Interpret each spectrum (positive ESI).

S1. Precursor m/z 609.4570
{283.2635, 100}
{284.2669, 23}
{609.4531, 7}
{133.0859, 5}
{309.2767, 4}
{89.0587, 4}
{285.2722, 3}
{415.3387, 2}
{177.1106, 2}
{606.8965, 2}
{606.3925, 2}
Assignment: [M+H]+ of C32H64O10; probably CCCCCCCCCCCCCCCC(=O)OCCOCCOCCOCCOCCOCCOCCOCCO or a near isomer. (p = 0.73). It comes off at 441 s.
Assigned peaks: 609.4531 C32H65O10+ precursor; 309.2767 C20H37O2+; 283.2635 C18H35O2+; 133.0859 C6H13O3+
Possible structures for C32H64O10 [M+H]+ (probability): 0.73 CCCCCCCCCCCCCCCC(=O)OCCOCCOCCOCCOCCOCCOCCOCCO; 0.27 none of these

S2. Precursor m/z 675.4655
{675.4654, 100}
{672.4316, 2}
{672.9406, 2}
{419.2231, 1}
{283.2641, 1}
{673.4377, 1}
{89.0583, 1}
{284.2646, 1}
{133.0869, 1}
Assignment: Tentative composition C34H68NaO11+. It comes off at 440 s.

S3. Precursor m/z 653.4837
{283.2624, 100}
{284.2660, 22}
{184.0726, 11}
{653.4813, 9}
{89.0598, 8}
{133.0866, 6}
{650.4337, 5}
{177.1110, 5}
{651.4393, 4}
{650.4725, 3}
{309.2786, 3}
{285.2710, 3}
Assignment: Tentatively CCCCCCCCCCCCCCCC(=O)OCCOCCOCCOCCOCCOCCOCCOCCOCCO or a related isomer (C34H68O11, [M+H]+). (p = 0.63). It comes off at 440 s.
Assigned peaks: 653.4813 C34H69O11+ precursor; 283.2624 C18H35O2+; 184.0726 C9H12O4+•; 177.1110 C8H17O4+; 89.0598 C4H9O2+
Possible structures for C34H68O11 [M+H]+ (probability): 0.63 CCCCCCCCCCCCCCCC(=O)OCCOCCOCCOCCOCCOCCOCCOCCOCCO; 0.37 none of these

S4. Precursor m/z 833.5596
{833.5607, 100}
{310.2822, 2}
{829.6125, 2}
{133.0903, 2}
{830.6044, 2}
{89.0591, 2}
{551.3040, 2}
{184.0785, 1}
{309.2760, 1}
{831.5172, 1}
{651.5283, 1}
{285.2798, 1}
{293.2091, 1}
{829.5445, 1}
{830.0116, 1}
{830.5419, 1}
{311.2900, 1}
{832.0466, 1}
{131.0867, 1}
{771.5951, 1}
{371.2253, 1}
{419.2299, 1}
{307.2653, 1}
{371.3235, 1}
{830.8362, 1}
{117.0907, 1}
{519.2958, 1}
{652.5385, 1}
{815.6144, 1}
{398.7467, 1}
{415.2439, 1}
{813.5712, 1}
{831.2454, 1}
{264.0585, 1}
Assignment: Low-mass fragments fit 117.0907 C6H13O2+, 89.0591 C4H9O2+. It comes off at 442 s.

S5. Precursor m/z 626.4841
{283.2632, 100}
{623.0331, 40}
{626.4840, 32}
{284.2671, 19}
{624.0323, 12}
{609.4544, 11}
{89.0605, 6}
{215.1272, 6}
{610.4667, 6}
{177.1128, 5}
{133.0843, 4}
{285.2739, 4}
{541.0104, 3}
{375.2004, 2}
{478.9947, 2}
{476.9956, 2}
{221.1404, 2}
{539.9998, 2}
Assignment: Tentative composition C32H68NO10+. Another ion of the same compound would help confirm this. (p = 0.78). It comes off at 441 s.
Assigned peaks: 626.4840 C32H68NO10+ precursor; 609.4544 C32H65O10+ (loss of NH3); 283.2632 C18H35O2+; 215.1272 C11H19O4+

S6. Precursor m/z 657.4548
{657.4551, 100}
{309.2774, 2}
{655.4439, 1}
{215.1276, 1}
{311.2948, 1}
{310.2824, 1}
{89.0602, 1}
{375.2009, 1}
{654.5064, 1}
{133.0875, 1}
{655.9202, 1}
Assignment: Tentatively CCCCCCCCC=CCCCCCCCC(=O)OCCOCCOCCOCCOCCOCCOCCOCCO or a related isomer (C34H66O10, [M+Na]+). (p = 0.67). It comes off at 448 s.
Assigned peaks: 657.4551 C34H66NaO10+ precursor; 375.2009 C18H31O8+; 311.2948 C20H39O2+; 309.2774 C20H37O2+; 215.1276 C11H19O4+
Possible structures for C34H66O10 [M+Na]+ (probability): 0.67 CCCCCCCCC=CCCCCCCCC(=O)OCCOCCOCCOCCOCCOCCOCCOCCO; 0.33 none of these

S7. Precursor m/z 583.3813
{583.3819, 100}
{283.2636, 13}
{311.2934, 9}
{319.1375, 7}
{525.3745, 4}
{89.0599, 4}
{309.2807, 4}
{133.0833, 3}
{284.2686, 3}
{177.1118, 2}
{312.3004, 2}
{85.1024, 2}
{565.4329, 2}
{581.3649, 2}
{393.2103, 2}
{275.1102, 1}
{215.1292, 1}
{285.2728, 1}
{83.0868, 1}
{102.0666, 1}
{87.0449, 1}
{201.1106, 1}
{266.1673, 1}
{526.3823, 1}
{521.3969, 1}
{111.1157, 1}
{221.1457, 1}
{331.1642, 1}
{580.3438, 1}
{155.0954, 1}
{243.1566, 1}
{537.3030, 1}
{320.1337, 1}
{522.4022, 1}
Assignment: Tentative composition C30H56NaO9+. This spectrum alone may not be enough to confirm it. (p = 0.64). It comes off at 447 s.
Assigned peaks: 583.3819 C30H56NaO9+ precursor; 525.3745 C28H54NaO7+ (loss of C2H2O2); 319.1375 C14H23O8+; 311.2934 C20H39O2+; 283.2636 C18H35O2+; 275.1102 C10H20NaO7+; 243.1566 C11H24NaO4+; 177.1118 C8H17O4+; 111.1157 C8H15+; 89.0599 C4H9O2+
Possible structures for C30H56O9 [M+Na]+ (probability): 0.27 CCCCCCCCCC(CC(=O)O)OC(=O)CC(CCCCCCCCC)OC1OC(C)C(O)C(O)C1O; 0.73 none of these

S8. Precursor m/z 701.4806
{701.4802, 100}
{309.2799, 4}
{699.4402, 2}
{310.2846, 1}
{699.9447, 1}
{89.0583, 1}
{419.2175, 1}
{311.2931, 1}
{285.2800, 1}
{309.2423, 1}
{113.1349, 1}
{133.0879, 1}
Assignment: Tentative composition C36H70NaO11+. A better scan would help confirm this. It comes off at 447 s.

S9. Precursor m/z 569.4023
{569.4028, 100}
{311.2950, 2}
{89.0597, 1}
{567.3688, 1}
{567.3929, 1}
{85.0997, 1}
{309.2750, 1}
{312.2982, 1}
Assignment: Tentative composition C30H58NaO8+. A better scan would help confirm this. (p = 0.70). It comes off at 448 s.
Assigned peaks: 569.4028 C30H58NaO8+ precursor; 311.2950 C20H39O2+; 309.2750 C18H38NaO2+
Possible structures for C30H58O8 [M+Na]+ (probability): 0.25 CCCCCCCCC=CCCCCCCCC(=O)OCCOCCOCCOCCOCCOCCO; 0.75 none of these

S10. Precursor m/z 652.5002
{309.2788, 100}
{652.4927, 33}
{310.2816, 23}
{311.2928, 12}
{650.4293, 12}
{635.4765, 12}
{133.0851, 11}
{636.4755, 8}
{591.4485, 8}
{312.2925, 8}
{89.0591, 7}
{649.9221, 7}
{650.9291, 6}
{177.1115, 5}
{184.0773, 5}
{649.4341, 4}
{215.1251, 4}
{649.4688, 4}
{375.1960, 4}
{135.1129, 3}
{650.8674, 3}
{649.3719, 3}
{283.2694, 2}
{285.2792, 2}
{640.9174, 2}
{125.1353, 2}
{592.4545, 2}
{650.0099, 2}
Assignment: Tentatively CCCCCCCCC=CCCCCCCCC(=O)OCCOCCOCCOCCOCCOCCOCCOCCO or a related isomer (C34H66O10, [M+NH4]+). Class: Fatty Acyls. (p = 0.56). It comes off at 448 s.
Assigned peaks: 652.4927 C34H70NO10+ precursor; 311.2928 C20H39O2+; 309.2788 C20H37O2+
Possible structures for C34H66O10 [M+NH4]+ (probability): 0.56 CCCCCCCCC=CCCCCCCCC(=O)OCCOCCOCCOCCOCCOCCOCCOCCO; 0.44 none of these

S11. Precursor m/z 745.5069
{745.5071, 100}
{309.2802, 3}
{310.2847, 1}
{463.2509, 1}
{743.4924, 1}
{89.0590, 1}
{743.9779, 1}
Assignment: Tentative composition C38H74NaO12+. It comes off at 445 s.

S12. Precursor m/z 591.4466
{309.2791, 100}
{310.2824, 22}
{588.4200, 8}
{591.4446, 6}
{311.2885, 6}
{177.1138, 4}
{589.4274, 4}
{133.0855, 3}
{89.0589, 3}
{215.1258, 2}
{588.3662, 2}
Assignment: Likely formula C32H62O9 ([M+H]+, ion C32H63O9+). Class: Fatty Acyls. (p = 0.82). It comes off at 448 s.
Assigned peaks: 591.4446 C32H63O9+ precursor; 309.2791 C20H37O2+
Possible structures for C32H62O9 [M+H]+ (probability): 0.18 CCCCCCCCC=CCCCCCCCC(=O)OCCOCCOCCOCCOCCOCCOCCO (in silico); 0.82 none of these

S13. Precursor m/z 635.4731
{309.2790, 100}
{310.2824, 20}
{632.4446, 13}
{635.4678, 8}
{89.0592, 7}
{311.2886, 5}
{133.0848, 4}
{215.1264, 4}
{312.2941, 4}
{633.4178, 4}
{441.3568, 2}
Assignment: Tentatively CCCCCCCCC=CCCCCCCCC(=O)OCCOCCOCCOCCOCCOCCOCCOCCO or a related isomer (C34H66O10, [M+H]+). (p = 0.63). It comes off at 447 s.
Assigned peaks: 635.4678 C34H67O10+ precursor; 309.2790 C20H37O2+; 215.1264 C11H19O4+
Possible structures for C34H66O10 [M+H]+ (probability): 0.63 CCCCCCCCC=CCCCCCCCC(=O)OCCOCCOCCOCCOCCOCCOCCOCCO; 0.37 none of these

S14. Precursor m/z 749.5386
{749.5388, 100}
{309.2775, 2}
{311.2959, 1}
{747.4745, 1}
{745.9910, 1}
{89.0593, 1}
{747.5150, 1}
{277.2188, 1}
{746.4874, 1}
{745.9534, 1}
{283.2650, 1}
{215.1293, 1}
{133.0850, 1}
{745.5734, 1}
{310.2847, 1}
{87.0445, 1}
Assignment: Low-mass fragments fit 89.0593 C4H9O2+, 87.0445 C4H7O2+. It comes off at 438 s.

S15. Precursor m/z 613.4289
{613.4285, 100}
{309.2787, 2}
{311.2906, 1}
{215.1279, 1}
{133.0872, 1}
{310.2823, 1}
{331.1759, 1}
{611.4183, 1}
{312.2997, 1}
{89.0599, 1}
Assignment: Composition C32H62NaO9+; not identified further. A better scan would help confirm this. It comes off at 447 s.

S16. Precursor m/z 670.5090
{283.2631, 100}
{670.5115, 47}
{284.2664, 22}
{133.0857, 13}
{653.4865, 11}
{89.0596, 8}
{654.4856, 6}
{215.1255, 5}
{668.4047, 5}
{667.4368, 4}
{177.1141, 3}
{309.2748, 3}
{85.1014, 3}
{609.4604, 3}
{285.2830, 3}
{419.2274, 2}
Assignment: Tentative composition C34H72NO11+. Another ion of the same compound would help confirm this. (p = 0.71). It comes off at 439 s.
Assigned peaks: 670.5115 C34H72NO11+ precursor; 283.2631 C18H35O2+; 133.0857 C6H13O3+; 89.0596 C4H9O2+
